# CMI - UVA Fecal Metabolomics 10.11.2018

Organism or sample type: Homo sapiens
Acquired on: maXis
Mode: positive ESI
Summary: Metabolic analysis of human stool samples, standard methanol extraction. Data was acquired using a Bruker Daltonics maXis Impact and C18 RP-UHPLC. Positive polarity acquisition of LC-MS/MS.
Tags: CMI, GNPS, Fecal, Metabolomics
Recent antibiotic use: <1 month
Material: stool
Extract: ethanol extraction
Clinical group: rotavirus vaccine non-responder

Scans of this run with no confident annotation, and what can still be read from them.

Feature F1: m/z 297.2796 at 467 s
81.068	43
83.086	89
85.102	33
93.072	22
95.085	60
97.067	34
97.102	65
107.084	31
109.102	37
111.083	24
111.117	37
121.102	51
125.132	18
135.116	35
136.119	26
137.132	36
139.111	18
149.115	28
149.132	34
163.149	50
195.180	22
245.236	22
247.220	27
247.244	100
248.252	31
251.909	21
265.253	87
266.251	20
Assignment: Ion formula C19H37O2+; adduct and structure open.

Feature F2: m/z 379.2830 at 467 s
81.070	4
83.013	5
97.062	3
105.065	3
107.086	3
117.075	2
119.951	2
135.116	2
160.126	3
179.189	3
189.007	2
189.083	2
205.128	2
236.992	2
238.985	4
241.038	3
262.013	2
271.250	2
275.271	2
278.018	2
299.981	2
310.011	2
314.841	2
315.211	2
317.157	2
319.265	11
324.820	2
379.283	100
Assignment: Tentative composition C21H40NaO4+.

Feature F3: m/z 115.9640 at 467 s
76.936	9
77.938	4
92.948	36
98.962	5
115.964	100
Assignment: Likely inorganic or metal-containing ion.

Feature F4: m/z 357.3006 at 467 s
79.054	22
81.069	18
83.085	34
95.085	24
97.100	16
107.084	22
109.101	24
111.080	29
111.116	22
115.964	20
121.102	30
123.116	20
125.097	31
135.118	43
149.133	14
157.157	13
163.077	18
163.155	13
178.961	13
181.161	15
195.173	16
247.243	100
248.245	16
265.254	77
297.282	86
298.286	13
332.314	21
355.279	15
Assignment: Ion formula C21H41O4+; adduct and structure open.

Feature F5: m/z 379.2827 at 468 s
83.009	4
83.085	3	C6H11+
85.103	1
91.055	1
93.069	1
105.032	1	C5H6NaO+
106.070	1
112.086	1
119.082	1
128.945	1
145.102	2	C11H13+
147.117	2	C11H15+
157.102	1	C12H13+
159.118	3	C12H15+
167.037	1
173.136	1
178.973	1
182.109	1
203.180	1	C15H23+
215.165	1	C12H23O3+
217.845	1
236.995	2
241.124	1
301.291	1
311.274	1
319.261	10	C19H36NaO2+ loss of C2H4O2
320.266	2
379.284	100	C21H40NaO4+ (precursor)
Assignment: Tentative composition C21H40NaO4+.

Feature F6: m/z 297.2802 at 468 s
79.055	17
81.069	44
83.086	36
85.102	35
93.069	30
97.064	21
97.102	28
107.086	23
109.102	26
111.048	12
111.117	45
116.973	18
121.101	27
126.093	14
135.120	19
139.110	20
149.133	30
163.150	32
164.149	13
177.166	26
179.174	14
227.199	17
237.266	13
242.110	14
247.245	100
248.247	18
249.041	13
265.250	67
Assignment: Ion formula C19H37O2+; adduct and structure open. Some main peaks are unassigned, so the spectrum may be mixed.

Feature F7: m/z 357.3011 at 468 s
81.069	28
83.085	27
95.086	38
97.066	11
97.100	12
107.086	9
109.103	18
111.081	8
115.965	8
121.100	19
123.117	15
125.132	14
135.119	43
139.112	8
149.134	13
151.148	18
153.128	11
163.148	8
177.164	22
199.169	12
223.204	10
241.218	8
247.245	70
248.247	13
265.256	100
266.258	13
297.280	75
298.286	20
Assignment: Ion formula C21H41O4+; adduct and structure open.

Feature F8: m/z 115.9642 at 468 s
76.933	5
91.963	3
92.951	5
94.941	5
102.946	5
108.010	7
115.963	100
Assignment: Likely inorganic or metal-containing ion.

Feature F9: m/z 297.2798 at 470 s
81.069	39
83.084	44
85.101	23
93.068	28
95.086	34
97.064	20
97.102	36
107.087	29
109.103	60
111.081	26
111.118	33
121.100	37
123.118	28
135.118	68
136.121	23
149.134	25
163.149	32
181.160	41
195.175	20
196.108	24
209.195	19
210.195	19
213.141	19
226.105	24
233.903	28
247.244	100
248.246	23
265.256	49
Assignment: By mass alone: 123.118 C9H15+, 111.081 C7H11O+, 95.086 C7H11+, 85.101 C6H13+.

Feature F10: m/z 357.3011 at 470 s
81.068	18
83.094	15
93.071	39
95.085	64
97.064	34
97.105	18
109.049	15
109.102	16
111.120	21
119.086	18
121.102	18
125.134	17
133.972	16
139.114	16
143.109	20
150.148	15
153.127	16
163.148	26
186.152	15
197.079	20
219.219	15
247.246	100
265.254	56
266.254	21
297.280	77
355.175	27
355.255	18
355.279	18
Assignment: Ion formula C21H41O4+; adduct and structure open. Some main peaks are unassigned, so the spectrum may be mixed.

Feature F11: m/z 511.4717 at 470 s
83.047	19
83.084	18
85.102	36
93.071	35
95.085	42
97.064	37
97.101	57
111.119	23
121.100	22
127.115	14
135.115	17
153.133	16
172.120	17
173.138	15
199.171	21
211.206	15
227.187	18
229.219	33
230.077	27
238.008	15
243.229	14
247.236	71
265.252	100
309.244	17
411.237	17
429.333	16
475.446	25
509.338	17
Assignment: By mass alone: 97.101 C7H13+, 95.085 C7H11+, 93.071 C7H9+.

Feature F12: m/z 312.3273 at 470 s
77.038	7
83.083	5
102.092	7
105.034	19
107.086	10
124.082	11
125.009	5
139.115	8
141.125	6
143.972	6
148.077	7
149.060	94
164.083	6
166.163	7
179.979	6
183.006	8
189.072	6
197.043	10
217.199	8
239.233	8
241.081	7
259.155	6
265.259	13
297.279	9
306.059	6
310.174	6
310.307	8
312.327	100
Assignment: Tentative composition C20H42NO+. This spectrum alone may not be enough to confirm it.

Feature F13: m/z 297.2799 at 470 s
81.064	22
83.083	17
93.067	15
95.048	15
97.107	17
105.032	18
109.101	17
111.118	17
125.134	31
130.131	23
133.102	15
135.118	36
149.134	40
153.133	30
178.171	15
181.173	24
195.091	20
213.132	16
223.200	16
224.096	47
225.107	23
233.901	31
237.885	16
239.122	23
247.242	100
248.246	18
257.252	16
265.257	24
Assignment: A weak lead: FA 18:1 methyl ester, C19H36O2, [M+H]+. Some main peaks are unassigned, so the spectrum may be mixed.

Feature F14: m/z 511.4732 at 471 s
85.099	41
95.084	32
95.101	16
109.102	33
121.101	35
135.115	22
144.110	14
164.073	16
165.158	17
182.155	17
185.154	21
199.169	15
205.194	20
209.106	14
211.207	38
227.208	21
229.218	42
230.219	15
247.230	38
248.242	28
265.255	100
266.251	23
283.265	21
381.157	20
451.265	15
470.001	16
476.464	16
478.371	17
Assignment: Tentative composition C32H63O4+. Some main peaks are unassigned, so the spectrum may be mixed.

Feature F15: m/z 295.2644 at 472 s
81.070	47	C6H9+
83.085	52	C6H11+
95.086	64	C7H11+
97.101	46	C7H13+
107.085	16	C8H11+
109.101	14	C8H13+
111.117	27	C8H15+
119.088	20
121.099	16
123.117	26	C9H15+
125.098	16
125.134	20
133.102	18	C10H13+
137.098	24
137.132	22
147.119	42
149.133	15	C11H17+
151.148	19	C11H19+
161.133	22	C12H17+
163.152	18
175.150	18
179.182	20
193.160	27
221.228	14
245.228	100
246.231	26
263.238	65	C18H31O+ loss of CH4O
295.266	19	C19H35O2+ (precursor)
Assignment: Ion formula C19H35O2+; adduct and structure open. This scan alone may not settle the call.
